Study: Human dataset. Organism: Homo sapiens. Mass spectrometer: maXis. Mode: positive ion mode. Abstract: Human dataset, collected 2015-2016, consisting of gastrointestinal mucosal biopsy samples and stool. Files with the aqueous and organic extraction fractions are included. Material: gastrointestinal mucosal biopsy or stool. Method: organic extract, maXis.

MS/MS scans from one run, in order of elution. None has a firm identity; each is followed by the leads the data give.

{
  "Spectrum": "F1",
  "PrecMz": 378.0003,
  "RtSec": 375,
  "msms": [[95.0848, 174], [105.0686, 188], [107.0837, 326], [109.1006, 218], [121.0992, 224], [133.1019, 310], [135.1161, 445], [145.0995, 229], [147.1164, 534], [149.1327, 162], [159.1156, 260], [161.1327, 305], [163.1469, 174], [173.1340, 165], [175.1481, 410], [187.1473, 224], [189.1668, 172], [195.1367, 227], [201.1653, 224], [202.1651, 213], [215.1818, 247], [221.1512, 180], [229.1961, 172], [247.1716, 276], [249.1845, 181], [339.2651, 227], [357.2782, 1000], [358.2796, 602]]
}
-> Fragments with one fitting formula: 147.1164 C11H15+, 135.1161 C10H15+, 133.1019 C10H13+. No confident formula. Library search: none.

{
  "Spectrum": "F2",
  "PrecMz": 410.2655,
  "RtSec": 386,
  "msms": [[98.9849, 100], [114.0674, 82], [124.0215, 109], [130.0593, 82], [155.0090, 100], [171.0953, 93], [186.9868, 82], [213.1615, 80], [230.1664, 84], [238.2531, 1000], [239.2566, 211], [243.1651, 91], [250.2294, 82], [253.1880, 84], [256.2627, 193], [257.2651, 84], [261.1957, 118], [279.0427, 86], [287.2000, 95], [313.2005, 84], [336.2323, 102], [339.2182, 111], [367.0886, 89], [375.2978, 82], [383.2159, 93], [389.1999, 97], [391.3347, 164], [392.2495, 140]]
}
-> Fragment formulas: 256.2627 C16H34NO+, 238.2531 C16H32N+, 98.9849 H4O4P+. Tentative composition C19H41NO6P+.

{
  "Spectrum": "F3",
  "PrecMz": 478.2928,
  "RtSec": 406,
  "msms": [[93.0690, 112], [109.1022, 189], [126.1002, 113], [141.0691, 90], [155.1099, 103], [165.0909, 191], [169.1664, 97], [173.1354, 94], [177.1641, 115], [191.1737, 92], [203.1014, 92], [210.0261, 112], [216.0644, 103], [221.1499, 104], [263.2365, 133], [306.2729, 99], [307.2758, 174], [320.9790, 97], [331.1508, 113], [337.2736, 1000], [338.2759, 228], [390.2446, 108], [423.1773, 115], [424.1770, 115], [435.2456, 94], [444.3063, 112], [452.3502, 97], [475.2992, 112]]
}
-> Mass differences fit C2H8NO4P to 337.2736. A weak lead: LPE 18:2, C23H44NO7P, [M+H]+.

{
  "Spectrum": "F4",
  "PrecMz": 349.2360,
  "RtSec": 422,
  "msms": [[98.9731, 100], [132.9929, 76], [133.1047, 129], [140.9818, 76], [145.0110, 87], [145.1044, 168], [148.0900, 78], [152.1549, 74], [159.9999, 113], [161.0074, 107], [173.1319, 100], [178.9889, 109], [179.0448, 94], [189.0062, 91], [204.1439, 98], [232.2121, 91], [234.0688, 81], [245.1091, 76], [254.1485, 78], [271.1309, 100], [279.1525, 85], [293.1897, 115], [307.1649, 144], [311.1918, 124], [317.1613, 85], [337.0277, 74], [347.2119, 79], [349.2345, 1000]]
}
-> Tentative composition C21H33O4+.

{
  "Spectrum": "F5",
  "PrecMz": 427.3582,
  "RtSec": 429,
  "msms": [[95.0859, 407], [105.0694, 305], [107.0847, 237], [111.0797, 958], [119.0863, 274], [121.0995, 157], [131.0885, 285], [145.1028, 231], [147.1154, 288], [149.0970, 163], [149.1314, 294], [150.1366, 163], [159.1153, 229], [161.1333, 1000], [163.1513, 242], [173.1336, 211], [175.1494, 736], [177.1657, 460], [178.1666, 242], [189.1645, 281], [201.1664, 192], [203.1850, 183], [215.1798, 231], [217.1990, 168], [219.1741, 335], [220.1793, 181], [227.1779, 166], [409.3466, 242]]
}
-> Mass differences fit H2O to 409.3466. Fragments: 219.1741 C15H23O+, 149.1314 C11H17+, 147.1154 C11H15+, 111.0797 C7H11O+, 105.0694 C8H9+, 95.0859 C7H11+. The ion is C29H47O2+.

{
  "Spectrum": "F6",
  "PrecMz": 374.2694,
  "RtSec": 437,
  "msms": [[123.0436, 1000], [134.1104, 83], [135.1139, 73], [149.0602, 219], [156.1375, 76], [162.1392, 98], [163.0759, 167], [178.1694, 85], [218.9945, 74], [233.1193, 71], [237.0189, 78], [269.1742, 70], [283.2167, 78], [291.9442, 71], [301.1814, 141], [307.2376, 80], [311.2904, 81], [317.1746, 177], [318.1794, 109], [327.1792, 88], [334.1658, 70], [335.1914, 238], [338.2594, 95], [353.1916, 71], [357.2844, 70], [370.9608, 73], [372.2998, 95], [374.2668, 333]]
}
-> Fragments: 163.0759 C10H11O2+, 149.0602 C9H9O2+, 123.0436 C7H7O2+. Tentative composition C23H36NO3+.

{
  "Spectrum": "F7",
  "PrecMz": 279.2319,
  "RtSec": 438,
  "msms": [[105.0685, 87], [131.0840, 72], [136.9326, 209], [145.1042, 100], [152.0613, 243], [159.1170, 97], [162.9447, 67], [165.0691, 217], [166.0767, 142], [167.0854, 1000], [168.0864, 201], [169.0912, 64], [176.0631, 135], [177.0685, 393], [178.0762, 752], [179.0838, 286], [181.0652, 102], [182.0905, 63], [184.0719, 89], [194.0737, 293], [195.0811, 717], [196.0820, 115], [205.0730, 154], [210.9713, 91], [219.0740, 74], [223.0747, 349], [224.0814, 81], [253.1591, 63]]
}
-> Tentative composition C18H31O2+. This spectrum alone may not be enough to confirm it. Much of the strong signal is not assigned to this ion.

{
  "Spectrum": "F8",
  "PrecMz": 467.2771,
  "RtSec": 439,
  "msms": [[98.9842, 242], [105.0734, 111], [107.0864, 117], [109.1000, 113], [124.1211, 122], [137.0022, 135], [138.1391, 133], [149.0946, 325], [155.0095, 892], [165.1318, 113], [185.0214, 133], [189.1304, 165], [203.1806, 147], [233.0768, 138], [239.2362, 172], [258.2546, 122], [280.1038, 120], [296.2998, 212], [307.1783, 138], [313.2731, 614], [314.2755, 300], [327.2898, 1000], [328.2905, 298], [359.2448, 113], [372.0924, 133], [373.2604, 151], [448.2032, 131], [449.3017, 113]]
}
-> Fragments with one fitting formula: 107.0864 C8H11+. No confident formula. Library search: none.
